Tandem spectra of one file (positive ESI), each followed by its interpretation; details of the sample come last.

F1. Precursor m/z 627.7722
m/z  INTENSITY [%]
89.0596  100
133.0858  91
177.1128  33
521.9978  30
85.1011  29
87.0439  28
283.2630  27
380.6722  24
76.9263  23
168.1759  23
By mass alone: 89.0596 C4H9O2+, 87.0439 C4H7O2+, 85.1011 C6H13+. The spectrum may be mixed. tR 14.4 min. Collision energy 35.

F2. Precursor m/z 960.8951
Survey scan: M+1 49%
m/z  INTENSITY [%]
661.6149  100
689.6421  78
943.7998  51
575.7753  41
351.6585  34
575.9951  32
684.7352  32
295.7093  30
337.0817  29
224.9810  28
Ion formula probably C61H118NO6+. tR 14.4 min. Collision energy 35.

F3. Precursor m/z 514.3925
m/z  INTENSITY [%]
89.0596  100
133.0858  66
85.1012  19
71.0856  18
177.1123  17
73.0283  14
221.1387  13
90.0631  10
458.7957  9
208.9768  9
By mass alone: 89.0596 C4H9O2+, 85.1012 C6H13+, 73.0283 C3H5O2+, 71.0856 C5H11+. The spectrum may be mixed. tR 14.4 min. Collision energy 35.

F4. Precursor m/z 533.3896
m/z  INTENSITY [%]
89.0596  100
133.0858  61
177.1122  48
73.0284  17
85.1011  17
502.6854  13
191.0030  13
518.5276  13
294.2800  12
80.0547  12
By mass alone: 89.0596 C4H9O2+, 85.1011 C6H13+, 73.0284 C3H5O2+. The spectrum may be mixed. tR 14.4 min. Collision energy 35.

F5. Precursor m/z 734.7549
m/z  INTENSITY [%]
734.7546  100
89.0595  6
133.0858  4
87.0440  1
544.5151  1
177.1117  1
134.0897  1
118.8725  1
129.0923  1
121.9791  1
By mass alone: 89.0595 C4H9O2+, 87.0440 C4H7O2+. The spectrum may be mixed. tR 14.4 min. Collision energy 35.

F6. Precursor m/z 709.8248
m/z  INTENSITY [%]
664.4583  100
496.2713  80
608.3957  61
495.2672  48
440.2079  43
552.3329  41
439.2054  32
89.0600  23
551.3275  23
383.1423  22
By mass alone: 89.0600 C4H9O2+. The spectrum may be mixed. tR 14.4 min. Collision energy 35.

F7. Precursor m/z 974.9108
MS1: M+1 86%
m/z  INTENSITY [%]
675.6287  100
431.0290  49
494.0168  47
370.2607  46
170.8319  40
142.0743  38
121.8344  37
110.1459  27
Ion formula probably C62H120NO6+. tR 14.4 min. Collision energy 35.

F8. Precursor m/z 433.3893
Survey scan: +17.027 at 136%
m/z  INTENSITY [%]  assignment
89.0596  100
133.0859  92
91.9759  66
71.0854  64  C5H11+
309.7228  61
180.0003  61
284.1566  61
Ion formula probably C25H53O5+. tR 14.4 min. Collision energy 35.
Structure candidates for C25H52O5 [M+H]+, most likely first: 2-[2-[2-(2-heptadecoxyethoxy)ethoxy]ethoxy]ethanol, CCCCCCCCCCCCCCCCCOCCOCCOCCOCCO (0.17); 1-[2-[2-[2-(2-pentoxyethoxy)ethoxy]ethoxy]ethoxy]dodecane, CCCCCCCCCCCCOCCOCCOCCOCCOCCCCC (0.05); not listed (0.78)

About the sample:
Species: Homo sapiens
Instrument: Obitrap ID-X Tribrid
Run details: method: reversed-phase C18, positive ESI, lipidomics; time: 834 days post-mortem; clinical group: deceased body donor; material: tibial bone; decomposition stage: Skeletonised
Study: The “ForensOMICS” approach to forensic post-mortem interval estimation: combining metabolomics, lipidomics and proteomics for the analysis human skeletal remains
